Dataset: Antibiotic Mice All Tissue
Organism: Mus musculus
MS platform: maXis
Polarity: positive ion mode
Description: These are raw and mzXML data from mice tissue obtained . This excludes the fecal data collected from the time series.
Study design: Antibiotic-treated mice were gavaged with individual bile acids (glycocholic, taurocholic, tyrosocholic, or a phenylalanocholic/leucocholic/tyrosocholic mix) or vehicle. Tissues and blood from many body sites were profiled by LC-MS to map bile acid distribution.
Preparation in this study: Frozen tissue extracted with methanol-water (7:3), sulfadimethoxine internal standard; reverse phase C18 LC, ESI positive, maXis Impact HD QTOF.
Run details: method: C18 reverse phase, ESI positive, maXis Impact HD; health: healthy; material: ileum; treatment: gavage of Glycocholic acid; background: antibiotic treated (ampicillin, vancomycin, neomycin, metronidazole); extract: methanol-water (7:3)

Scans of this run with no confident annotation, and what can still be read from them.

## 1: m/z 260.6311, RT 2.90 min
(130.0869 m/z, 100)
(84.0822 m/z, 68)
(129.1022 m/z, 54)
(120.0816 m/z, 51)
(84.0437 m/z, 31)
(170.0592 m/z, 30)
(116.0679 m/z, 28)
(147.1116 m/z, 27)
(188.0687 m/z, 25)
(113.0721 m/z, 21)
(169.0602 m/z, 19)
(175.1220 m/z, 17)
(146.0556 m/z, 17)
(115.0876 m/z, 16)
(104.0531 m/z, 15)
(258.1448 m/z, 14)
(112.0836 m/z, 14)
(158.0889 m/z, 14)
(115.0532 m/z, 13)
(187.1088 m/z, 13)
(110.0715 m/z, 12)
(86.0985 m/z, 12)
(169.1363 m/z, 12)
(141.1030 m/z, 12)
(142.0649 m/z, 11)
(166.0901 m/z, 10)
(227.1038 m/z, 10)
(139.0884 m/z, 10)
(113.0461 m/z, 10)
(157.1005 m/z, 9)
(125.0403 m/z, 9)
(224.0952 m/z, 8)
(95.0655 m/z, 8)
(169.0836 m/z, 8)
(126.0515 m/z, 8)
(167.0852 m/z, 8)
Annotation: No confident match or formula.

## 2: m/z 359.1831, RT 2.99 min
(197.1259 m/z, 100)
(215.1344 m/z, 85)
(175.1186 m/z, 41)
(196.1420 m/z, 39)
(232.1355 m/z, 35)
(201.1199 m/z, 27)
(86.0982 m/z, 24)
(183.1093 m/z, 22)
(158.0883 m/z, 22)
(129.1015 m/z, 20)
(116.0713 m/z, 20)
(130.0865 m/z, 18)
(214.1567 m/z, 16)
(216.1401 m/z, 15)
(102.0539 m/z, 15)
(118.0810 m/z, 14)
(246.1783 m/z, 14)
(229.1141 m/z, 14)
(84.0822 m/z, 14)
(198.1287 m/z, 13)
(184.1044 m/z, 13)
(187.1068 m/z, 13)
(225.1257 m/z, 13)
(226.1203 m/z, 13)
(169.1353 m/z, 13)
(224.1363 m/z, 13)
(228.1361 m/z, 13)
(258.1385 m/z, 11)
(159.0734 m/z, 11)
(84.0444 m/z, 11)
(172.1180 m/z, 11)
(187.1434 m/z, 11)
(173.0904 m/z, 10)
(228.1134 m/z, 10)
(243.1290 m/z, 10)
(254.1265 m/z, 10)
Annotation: Low-mass fragments fit 116.0713 C5H10NO2+, 102.0539 C4H8NO2+, 84.0444 C4H6NO+.

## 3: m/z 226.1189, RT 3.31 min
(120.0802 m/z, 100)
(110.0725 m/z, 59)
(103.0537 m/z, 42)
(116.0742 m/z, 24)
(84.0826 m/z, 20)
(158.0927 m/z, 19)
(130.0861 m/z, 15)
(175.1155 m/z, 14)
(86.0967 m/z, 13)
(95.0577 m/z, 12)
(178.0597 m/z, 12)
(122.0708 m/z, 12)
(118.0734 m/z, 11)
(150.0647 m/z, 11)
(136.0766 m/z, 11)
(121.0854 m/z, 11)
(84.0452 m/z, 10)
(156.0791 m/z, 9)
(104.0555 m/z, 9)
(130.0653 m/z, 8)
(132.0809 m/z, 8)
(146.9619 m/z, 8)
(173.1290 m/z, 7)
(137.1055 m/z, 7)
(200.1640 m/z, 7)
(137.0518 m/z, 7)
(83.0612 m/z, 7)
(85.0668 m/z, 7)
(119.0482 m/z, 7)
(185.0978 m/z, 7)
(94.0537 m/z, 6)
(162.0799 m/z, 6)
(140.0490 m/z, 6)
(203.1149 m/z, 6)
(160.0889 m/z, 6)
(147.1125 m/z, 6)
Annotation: Low-mass fragments fit 132.0809 C9H10N+, 130.0653 C9H8N+, 86.0967 C5H12N+, 84.0452 C4H6NO+, 83.0612 C4H7N2+. Ranked ion formulas (unconfirmed): C8H21NO4P+, score 0.20; C10H16N3O3+, score 0.10.

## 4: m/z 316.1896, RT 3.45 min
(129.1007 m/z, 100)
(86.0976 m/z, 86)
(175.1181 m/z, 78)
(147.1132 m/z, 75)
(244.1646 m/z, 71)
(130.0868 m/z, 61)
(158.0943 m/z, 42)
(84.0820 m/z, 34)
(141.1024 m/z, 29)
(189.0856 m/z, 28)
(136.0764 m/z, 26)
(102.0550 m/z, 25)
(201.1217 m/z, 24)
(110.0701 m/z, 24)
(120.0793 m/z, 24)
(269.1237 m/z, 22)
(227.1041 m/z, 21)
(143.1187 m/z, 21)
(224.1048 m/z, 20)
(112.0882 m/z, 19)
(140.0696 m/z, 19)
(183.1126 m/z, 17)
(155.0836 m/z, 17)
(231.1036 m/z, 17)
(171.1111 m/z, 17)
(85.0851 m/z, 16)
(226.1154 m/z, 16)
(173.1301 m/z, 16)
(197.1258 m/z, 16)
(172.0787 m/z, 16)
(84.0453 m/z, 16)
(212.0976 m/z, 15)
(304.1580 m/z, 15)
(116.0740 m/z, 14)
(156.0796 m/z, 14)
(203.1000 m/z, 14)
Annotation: Low-mass fragments fit 143.1187 C7H15N2O+, 102.0550 C4H8NO2+, 86.0976 C5H12N+, 84.0820 C5H10N+, 84.0453 C4H6NO+. Often a marker: 86.0976 (leucine or isoleucine immonium), 84.0820 (lysine or pipecolate immonium), 84.0453 (glutamate or glutamine fragment); isomers are possible.

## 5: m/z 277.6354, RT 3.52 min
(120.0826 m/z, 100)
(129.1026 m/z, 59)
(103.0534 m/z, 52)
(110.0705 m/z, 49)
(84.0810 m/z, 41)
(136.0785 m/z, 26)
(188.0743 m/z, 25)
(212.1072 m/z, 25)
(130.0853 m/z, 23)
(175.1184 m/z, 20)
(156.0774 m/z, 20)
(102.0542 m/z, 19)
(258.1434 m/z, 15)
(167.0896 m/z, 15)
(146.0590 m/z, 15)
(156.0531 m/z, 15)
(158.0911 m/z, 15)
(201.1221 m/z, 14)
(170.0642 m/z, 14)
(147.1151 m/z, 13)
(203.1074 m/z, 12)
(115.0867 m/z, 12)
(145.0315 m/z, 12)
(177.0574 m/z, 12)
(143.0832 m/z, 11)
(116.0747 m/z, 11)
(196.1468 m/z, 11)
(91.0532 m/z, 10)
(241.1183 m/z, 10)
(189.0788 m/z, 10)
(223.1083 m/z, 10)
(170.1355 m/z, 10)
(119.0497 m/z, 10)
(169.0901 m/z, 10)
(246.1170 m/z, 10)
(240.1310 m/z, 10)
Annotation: Not annotated.

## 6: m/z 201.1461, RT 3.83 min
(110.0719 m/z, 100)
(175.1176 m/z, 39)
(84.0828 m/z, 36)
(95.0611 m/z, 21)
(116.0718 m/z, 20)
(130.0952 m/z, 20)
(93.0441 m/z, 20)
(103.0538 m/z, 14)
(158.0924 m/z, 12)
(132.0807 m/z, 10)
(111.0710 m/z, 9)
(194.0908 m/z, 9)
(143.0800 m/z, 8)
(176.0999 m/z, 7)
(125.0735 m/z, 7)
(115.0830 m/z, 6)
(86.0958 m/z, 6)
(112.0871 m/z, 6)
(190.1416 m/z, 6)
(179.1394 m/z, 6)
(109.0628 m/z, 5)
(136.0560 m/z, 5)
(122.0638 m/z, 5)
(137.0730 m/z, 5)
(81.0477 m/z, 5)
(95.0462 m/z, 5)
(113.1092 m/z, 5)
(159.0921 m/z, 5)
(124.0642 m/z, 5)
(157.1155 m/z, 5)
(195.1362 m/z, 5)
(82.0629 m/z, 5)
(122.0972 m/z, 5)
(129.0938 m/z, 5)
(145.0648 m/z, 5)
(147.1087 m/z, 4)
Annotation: Unknown.

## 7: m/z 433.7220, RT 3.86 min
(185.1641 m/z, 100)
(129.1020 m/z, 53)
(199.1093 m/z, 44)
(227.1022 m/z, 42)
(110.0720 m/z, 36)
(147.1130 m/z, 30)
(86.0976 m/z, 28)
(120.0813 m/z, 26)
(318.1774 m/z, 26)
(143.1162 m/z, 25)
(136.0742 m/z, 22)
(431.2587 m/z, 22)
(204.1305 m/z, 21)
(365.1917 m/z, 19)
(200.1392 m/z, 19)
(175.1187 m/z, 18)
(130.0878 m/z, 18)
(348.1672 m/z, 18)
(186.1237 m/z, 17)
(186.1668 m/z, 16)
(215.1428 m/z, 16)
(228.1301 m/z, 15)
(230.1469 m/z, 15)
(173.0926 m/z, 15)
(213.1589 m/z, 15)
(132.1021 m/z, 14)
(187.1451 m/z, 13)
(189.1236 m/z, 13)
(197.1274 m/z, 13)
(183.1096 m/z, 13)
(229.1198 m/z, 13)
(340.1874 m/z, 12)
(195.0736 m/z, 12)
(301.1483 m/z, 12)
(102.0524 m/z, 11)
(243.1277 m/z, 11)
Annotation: Low-mass fragments fit 86.0976 C5H12N+. Often a marker: 86.0976 (leucine or isoleucine immonium); isomers are possible.

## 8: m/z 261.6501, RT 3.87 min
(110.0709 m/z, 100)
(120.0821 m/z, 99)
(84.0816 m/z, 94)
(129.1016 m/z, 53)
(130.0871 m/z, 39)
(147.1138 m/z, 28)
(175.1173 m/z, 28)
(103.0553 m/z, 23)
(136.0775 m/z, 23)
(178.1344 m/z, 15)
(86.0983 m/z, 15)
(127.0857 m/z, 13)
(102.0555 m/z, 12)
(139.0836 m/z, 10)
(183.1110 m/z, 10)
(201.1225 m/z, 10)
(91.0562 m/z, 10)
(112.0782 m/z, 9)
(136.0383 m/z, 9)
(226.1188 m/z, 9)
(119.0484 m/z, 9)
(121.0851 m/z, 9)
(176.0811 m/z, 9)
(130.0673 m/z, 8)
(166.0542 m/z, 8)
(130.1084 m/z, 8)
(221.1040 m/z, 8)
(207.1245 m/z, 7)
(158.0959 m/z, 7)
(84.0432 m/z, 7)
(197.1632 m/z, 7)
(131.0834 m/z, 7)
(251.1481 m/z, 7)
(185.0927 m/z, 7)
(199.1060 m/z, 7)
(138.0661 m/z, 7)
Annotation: No confident match or formula.

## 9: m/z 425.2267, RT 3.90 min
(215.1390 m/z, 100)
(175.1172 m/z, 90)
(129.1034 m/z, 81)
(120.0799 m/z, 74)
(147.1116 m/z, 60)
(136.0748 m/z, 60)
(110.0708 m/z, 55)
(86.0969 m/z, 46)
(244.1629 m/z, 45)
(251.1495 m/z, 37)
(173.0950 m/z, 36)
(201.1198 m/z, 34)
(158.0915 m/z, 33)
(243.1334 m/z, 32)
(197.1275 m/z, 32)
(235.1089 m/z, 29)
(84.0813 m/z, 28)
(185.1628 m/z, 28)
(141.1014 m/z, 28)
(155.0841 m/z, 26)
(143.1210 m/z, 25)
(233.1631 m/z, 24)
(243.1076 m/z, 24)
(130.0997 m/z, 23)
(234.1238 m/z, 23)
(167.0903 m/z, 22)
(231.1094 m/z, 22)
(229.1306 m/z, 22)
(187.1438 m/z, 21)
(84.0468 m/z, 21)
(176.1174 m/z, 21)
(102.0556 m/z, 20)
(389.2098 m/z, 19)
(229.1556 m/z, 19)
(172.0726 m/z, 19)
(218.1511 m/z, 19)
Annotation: Low-mass fragments fit 102.0556 C4H8NO2+, 86.0969 C5H12N+, 84.0813 C5H10N+. Often a marker: 86.0969 (leucine or isoleucine immonium), 84.0813 (lysine or pipecolate immonium); isomers are possible.

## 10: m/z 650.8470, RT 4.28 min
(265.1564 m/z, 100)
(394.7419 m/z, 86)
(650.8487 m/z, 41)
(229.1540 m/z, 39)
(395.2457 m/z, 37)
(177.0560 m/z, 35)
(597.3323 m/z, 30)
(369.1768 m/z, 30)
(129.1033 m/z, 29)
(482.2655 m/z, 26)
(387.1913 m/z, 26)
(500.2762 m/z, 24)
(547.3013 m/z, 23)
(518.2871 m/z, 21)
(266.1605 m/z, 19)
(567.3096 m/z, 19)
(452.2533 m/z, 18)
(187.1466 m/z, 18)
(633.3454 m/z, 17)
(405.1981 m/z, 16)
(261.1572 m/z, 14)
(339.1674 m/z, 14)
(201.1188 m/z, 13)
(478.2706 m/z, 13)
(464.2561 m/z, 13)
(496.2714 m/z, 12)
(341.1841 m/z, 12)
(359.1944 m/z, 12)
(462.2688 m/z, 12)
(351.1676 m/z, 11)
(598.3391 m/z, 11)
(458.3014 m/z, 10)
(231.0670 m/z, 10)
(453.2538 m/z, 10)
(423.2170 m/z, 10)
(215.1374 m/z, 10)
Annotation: Low-mass fragments fit 129.1033 C6H13N2O+.

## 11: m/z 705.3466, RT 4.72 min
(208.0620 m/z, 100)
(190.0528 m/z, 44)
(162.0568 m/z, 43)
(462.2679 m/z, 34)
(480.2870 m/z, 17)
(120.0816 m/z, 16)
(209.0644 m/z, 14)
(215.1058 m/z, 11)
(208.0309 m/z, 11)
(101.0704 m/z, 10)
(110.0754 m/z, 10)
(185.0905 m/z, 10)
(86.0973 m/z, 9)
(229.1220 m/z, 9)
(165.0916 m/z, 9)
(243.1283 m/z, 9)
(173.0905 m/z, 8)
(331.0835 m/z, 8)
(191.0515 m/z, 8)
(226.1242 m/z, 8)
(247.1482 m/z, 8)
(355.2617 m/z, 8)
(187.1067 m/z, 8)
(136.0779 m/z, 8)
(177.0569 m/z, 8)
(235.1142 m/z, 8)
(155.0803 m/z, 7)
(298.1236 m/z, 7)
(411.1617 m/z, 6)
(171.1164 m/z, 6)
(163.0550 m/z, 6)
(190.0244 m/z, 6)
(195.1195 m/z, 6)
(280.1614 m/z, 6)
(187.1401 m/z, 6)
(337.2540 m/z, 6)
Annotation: Low-mass fragments fit 101.0704 C4H9N2O+, 86.0973 C5H12N+.

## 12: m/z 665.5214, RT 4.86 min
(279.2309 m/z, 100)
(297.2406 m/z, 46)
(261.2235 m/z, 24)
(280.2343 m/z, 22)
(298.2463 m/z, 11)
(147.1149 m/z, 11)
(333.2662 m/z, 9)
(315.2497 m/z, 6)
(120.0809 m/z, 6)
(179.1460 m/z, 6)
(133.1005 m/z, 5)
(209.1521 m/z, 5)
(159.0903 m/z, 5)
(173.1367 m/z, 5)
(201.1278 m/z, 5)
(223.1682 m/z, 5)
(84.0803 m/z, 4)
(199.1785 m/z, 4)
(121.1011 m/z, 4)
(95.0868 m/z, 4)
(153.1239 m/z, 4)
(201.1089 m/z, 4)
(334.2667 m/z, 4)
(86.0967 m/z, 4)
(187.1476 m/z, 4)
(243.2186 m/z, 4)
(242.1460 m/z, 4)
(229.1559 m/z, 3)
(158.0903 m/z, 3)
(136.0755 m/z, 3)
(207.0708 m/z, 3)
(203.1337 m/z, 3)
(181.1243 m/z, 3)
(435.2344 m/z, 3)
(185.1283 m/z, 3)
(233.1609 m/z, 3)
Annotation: Composition C36H73O10+; not identified further. This scan alone may not settle the call. Confidence 0.90.
Peak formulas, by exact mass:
- 315.2497 C18H35O4+
- 297.2406 C18H33O3+
- 279.2309 C18H31O2+
- 223.1682 C14H23O2+
- 209.1521 C13H21O2+
- 201.1278 C14H17O+
- 147.1149 C11H15+
- 133.1005 C10H13+
- 121.1011 C9H13+
- 95.0868 C7H11+

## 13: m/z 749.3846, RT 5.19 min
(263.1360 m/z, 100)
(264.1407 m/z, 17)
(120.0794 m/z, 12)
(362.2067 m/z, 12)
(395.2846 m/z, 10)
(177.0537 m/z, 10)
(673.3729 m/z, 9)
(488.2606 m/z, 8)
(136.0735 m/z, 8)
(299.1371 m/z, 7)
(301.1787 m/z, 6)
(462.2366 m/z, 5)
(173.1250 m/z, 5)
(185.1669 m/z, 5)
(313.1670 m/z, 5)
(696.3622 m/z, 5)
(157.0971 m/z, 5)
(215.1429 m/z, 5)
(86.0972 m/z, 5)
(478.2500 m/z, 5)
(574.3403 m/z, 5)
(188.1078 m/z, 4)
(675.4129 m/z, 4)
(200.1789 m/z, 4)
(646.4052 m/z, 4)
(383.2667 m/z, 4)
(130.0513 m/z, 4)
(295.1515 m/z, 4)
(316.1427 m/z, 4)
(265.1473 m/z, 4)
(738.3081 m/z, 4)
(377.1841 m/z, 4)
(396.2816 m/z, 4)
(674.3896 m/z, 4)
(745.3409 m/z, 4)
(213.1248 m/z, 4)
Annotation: No confident match or formula.

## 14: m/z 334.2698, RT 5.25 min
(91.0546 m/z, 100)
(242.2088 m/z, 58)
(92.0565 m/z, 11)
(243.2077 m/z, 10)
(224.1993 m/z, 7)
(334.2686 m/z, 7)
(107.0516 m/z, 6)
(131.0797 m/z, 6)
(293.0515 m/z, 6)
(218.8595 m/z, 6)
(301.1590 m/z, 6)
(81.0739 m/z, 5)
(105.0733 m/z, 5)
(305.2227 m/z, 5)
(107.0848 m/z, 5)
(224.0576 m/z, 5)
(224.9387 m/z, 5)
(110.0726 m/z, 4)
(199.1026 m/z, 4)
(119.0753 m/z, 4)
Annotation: Neutral losses: C3H9NO2 to 243.2077. Low-mass fragments fit 131.0797 C5H11N2O2+, 91.0546 C7H7+. Often a marker: 91.0546 (benzyl or tropylium); isomers are possible. Ranked ion formulas (unconfirmed): C21H36NO2+, score 0.21.

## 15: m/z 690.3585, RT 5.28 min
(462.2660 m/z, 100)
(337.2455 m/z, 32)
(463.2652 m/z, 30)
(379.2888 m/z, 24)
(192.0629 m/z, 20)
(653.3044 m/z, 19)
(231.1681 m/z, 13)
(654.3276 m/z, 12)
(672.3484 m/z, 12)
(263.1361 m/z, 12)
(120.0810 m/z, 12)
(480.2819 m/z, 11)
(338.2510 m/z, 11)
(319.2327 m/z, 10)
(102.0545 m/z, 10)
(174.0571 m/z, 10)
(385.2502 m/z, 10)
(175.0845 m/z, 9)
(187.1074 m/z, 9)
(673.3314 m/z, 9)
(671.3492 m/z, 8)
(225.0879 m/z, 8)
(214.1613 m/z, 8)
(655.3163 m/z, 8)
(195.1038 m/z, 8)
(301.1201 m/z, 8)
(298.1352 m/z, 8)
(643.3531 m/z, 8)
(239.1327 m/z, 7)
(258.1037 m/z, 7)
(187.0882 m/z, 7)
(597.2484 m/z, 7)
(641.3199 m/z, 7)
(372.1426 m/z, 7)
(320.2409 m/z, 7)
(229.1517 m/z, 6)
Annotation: Neutral losses: H2O to 672.3484. Low-mass fragments fit 120.0810 C8H10N+, 102.0545 C4H8NO2+.

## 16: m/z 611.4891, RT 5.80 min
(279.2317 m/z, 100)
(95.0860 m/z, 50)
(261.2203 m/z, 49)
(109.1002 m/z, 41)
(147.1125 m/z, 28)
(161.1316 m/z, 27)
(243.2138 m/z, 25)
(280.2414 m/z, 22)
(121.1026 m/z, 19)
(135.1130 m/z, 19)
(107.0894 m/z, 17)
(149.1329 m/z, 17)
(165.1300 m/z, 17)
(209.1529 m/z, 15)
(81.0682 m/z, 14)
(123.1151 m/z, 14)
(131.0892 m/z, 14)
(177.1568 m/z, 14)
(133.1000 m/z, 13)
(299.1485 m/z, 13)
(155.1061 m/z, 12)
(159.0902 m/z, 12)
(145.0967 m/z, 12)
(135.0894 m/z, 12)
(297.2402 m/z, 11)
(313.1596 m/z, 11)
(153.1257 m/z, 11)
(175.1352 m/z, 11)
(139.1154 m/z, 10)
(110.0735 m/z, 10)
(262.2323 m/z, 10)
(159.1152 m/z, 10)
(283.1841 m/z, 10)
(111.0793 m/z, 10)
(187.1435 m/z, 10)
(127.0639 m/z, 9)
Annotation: Low-mass fragments fit 149.1329 C11H17+, 95.0860 C7H11+.
